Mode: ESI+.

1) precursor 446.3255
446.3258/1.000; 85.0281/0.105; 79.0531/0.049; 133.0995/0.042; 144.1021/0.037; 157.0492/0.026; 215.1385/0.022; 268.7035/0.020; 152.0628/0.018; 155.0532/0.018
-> Ion formula probably C27H44NO4+. RT 4.0 min.

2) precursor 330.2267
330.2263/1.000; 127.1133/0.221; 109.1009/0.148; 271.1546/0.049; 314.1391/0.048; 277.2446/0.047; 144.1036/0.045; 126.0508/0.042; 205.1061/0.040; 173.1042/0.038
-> Ion formula probably C17H32NO5+. RT 2.4 min.

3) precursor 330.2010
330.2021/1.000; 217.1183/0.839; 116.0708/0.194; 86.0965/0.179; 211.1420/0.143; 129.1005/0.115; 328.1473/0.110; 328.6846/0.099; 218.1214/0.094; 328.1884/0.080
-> Small ions: 116.0708 C5H10NO2+, 86.0965 C5H12N+. Possible markers: 86.0965 (leucine or isoleucine immonium). RT 1.8 min.

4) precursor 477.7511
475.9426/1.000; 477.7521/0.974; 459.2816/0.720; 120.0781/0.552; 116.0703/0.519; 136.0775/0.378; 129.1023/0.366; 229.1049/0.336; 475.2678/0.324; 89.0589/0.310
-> Small ions: 129.1023 C6H13N2O+, 116.0703 C5H10NO2+, 89.0589 C4H9O2+. Possible markers: 89.0589 (polyethylene glycol unit). RT 2.0 min.

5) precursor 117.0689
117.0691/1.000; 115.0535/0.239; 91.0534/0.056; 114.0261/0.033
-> Composition C9H9+; not identified further. RT 2.3 min.

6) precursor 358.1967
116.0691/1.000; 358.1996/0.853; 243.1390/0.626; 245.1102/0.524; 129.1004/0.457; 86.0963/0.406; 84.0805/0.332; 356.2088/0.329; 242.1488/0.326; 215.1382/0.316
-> Small ions: 86.0963 C5H12N+, 84.0805 C5H10N+. Possible markers: 86.0963 (leucine or isoleucine immonium), 84.0805 (lysine or pipecolate immonium). RT 1.8 min.

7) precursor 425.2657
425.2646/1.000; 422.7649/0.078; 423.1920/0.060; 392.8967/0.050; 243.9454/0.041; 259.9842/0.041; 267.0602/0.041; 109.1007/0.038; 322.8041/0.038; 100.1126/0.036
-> Small ions: 109.1007 C8H13+, 100.1126 C6H14N+. RT 6.1 min.

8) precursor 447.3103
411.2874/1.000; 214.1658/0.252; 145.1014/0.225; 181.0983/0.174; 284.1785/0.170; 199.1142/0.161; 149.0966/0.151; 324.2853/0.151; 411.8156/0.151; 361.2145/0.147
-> Composition C27H43O5+; not identified further. RT 3.4 min.

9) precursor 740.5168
740.5229/1.000 "C39H76NNaO8P+ precursor"; 164.0070/0.352 "C2H8NNaO4P+"; 599.4974/0.233 "C37H68NaO4+ (C2H8NO4P lost)"; 577.5206/0.208 "C37H69O4+ (C2H7NNaO4P lost)"; 120.9679/0.135 "C2H2O4P+"; 737.4688/0.133; 600.5000/0.113; 135.1147/0.072; 697.4791/0.072 "C37H71NaO8P+ (C2H5N lost)"; 415.2171/0.067
-> Ion C39H76NNaO8P+, likely [M+Na]+ of C39H76NO8P; structure open. Likely class: Glycerophospholipids. Estimated probability 0.74. RT 13.2 min.

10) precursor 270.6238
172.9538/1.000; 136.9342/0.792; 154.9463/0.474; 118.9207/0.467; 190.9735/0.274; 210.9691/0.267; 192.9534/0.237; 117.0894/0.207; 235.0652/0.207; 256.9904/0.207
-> Reads as inorganic or metal-containing ion. Estimated probability 0.65. RT 4.1 min.

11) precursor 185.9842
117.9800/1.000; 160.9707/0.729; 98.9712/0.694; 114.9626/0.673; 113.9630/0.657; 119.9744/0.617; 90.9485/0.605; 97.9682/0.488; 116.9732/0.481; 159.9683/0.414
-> Reads as inorganic or metal-containing ion. Estimated probability 0.65. RT 15.0 min.

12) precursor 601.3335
601.3314/1.000 "C30H45N6O7+ precursor"; 407.2300/0.594; 213.1228/0.481 "C10H17N2O3+"; 310.1754/0.433 "C15H24N3O4+"; 598.3217/0.197; 504.2847/0.177; 195.1143/0.159; 126.0531/0.153 "C4H6N4O+•"; 599.3057/0.148; 167.1156/0.105 "C7H13N5+•"
-> Ion formula probably C30H45N6O7+. Estimated probability 0.55. RT 1.8 min.
Possible structures for C30H44N6O7 [M+H]+ (probability): 14% O=C(O)C1CCCN1C(=O)C1CCCN1C(=O)C1CCCN1C(=O)C1CCCN1C(=O)C1CCCN1C(=O)C1CCCN1; 86% none of these

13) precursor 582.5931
282.2778/1.000 "C18H36NO+"; 537.5345/0.664 "C34H69N2O2+ (C2H7N lost)"; 299.3086/0.304; 281.2987/0.240; 283.2770/0.229; 538.5389/0.215; 300.3088/0.145; 538.4942/0.059; 282.1973/0.056; 524.8441/0.046
-> [M+NH4]+ of C36H72N2O2; a weak lead is N-[2-(hexadecanoylamino)ethyl]octadecanamide, CCCCCCCCCCCCCCCCCC(=O)NCCNC(=O)CCCCCCCCCCCCCCC or something close to it. Estimated probability 0.69. RT 13.0 min.
Possible structures for C36H72N2O2 [M+NH4]+ (probability): 69% N-[2-(hexadecanoylamino)ethyl]octadecanamide, CCCCCCCCCCCCCCCCCC(=O)NCCNC(=O)CCCCCCCCCCCCCCC; 31% none of these

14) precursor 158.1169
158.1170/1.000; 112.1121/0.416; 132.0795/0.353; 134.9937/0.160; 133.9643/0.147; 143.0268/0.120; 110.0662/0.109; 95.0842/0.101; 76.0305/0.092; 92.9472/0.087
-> Ion formula probably C8H16NO2+. RT 1.8 min.

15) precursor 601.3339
341.3044/1.000 "C21H41O3+"; 342.3050/0.185; 155.0102/0.176 "C3H8O5P+"; 583.3232/0.167 "C27H52O11P+ (H2O lost)"; 184.0729/0.100 "C9H12O4+•"; 565.3180/0.086; 335.0786/0.074; 335.0619/0.060; 267.2695/0.058; 173.0253/0.053
-> Probably LPI 18:0, C27H53O12P, as [M+H]+. Estimated probability 0.90. RT 5.4 min.

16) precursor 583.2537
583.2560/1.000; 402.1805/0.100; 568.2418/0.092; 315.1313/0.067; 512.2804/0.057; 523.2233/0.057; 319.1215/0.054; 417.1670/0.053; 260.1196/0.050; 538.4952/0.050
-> Ion formula probably C33H35N4O6+. This scan alone may not settle the call. RT 3.2 min.

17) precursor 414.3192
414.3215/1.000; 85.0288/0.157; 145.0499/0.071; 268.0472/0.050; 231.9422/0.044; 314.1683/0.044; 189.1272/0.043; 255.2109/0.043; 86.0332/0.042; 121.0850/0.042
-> Small ions: 121.0850 C5H13O3+, 85.0288 C4H5O2+. RT 3.4 min.

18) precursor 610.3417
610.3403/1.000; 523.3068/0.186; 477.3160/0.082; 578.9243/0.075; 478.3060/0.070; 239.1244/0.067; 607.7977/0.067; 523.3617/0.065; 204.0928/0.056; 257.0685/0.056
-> Ion formula probably C27H49N5NaO9+. This ion alone may not settle the call. RT 3.4 min.

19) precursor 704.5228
184.0719/1.000 "C5H15NO4P+"; 704.5221/0.506 "C38H75NO8P+ precursor"; 701.4891/0.176; 702.5364/0.119; 313.2692/0.062; 563.5362/0.056 "C37H71O3+ (CH4NO5P lost)"; 185.0736/0.055; 339.2946/0.052; 124.9972/0.044; 86.0947/0.029
-> Ion C38H75NO8P+, likely [M+H]+ of C38H74NO8P; structure open. Likely class: Glycerophospholipids. This scan alone may not settle the call. Estimated probability 0.91. RT 10.1 min.

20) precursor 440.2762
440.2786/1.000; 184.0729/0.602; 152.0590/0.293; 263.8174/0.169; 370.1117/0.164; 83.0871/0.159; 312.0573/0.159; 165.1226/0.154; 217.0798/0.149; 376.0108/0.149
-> Ion formula probably C20H43NO7P+. RT 3.1 min.

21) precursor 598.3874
598.3891/1.000 "C32H57NO7P+ precursor"; 184.0717/0.424 "C9H12O4+•"; 580.3796/0.082; 341.3035/0.060 "C21H41O3+"; 104.1025/0.050; 124.9968/0.038; 181.0252/0.038 "C5H10O5P+"; 561.6492/0.028; 87.0295/0.026; 185.0887/0.025
-> Ion formula probably C32H57NO7P+. Likely class: Glycerophospholipids. Estimated probability 0.79. RT 5.2 min.

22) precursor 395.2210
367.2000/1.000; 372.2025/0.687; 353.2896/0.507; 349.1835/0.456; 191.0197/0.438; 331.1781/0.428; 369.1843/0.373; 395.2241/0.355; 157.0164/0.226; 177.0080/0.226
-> Unassigned. RT 7.7 min.

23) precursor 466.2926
466.2914/1.000 "C22H45NO7P+ precursor"; 184.0724/0.813 "C5H15NO4P+"; 464.3377/0.163; 104.1050/0.161; 448.2839/0.112; 252.0674/0.065; 160.0611/0.057; 167.9470/0.055; 257.2226/0.054; 139.0620/0.052
-> Tentatively the lipid LPC 14:1 (C22H44NO7P, [M+H]+). Estimated probability 0.51. RT 3.4 min.

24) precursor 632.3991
632.4016/1.000 "C33H54N5O7+ precursor"; 467.3269/0.950 "C29H43N2O3+ (C4H11N3O4 lost)"; 200.1031/0.720 "C8H14N3O3+"; 277.1190/0.349 "C14H17N2O4+"; 339.2660/0.345; 120.0789/0.341; 268.2323/0.310; 348.1515/0.303 "C12H22N5O7+"; 468.3288/0.276; 146.0989/0.222
-> Ion formula probably C33H54N5O7+. Estimated probability 0.54. RT 4.3 min.
Possible structures for C33H53N5O7 [M+H]+ (probability): 20% CCCCCCCCCCCCCC(=O)NCC(=O)NC(C)C(=O)NC(CCC(N)=O)C(=O)NC(Cc1ccccc1)C(=O)O; 80% none of these

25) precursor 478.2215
478.2239/1.000 "C20H36N3O8S+ precursor"; 349.1777/0.565 "C15H29N2O5S+ (C5H7NO3 lost)"; 331.1682/0.422 "C15H27N2O4S+ (C5H9NO4 lost)"; 246.1537/0.204; 177.0347/0.170 "C8H7N3S+•"; 403.1833/0.170; 86.0961/0.154 "C5H12N+"; 162.0209/0.144; 153.1261/0.140; 185.0978/0.133
-> Ion formula probably C20H36N3O8S+. Likely class: Carboxylic acids and derivatives. Estimated probability 0.53. RT 2.3 min.

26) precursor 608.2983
608.2991/1.000 "C30H46N3O8S+ precursor"; 301.2137/0.183 "C18H27N3O+•"; 179.0452/0.150 "C8H7N2O3+"; 233.0574/0.146; 162.0178/0.113; 533.2628/0.103; 480.2708/0.095; 76.0207/0.081 "C2H6NS+"; 358.2178/0.081; 560.9199/0.081
-> [M+H-H2O]+ of C30H47N3O9S; a weak lead is LTC4, CCCCCC=CCC=CC=CC=CC(SCC(NC(=O)CCC(N)C(=O)O)C(=O)NCC(=O)O)C(O)CCCC(=O)O or something close to it. Likely class: Carboxylic acids and derivatives. Estimated probability 0.53. RT 3.2 min.
Possible structures for C30H47N3O9S [M+H-H2O]+ (probability): 53% LTC4, CCCCCC=CCC=CC=CC=CC(SCC(NC(=O)CCC(N)C(=O)O)C(=O)NCC(=O)O)C(O)CCCC(=O)O; 47% none of these

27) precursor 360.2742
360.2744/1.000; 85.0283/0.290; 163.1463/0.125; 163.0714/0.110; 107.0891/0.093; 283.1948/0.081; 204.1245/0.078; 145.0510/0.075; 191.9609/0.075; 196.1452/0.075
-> Ion formula probably C19H38NO5+. RT 2.9 min.

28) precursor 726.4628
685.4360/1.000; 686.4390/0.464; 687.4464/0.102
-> Formula candidates: C39H70NO7P2+ (95% of fragment height). RT 13.4 min.

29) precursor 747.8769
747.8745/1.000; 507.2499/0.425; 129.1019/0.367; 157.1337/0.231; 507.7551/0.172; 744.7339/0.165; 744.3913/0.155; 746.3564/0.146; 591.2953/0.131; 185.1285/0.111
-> Small ions: 157.1337 C8H17N2O+. RT 1.9 min.

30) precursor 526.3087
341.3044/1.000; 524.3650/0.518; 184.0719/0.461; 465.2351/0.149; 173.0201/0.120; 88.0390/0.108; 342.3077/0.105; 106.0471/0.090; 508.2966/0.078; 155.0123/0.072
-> Small ions: 88.0390 C3H6NO2+. RT 5.3 min.

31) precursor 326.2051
213.1259/1.000; 183.1485/0.421 "C10H19N2O+ (C6H9NO3 lost)"; 120.0811/0.284 "C8H10N+"; 84.0803/0.251 "C5H10N+"; 116.0707/0.203 "C5H10NO2+"; 324.1807/0.192; 324.6837/0.184; 129.1039/0.161; 211.1500/0.156; 86.0968/0.142 "C5H12N+"
-> Ion formula probably C16H28N3O4+. This scan alone may not settle the call. Estimated probability 0.78. RT 1.9 min.
Possible structures for C16H27N3O4 [M+H]+ (probability): 28% Ile-Pro-Pro, CCC(C)C(N)C(=O)N1CCCC1C(=O)N1CCCC1C(=O)O; 21% Leu-Pro-Pro, CC(C)CC(N)C(=O)N1CCCC1C(=O)N1CCCC1C(=O)O; 51% none of these

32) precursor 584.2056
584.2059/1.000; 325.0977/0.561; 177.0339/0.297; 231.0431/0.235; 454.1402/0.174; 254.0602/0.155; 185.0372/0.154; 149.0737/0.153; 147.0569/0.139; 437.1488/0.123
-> Not annotated. RT 1.8 min.

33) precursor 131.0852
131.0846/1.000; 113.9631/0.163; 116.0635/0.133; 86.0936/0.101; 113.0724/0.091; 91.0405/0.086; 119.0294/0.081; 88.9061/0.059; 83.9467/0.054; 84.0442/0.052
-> Ion formula probably C10H11+. This scan alone may not settle the call. RT 2.4 min.

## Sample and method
Species: Mus musculus
Instrument: Bruker impact HD (Q-TOF)
Preparation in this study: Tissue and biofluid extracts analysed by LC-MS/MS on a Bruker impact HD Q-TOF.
Time: embryonic day 17.5
Title: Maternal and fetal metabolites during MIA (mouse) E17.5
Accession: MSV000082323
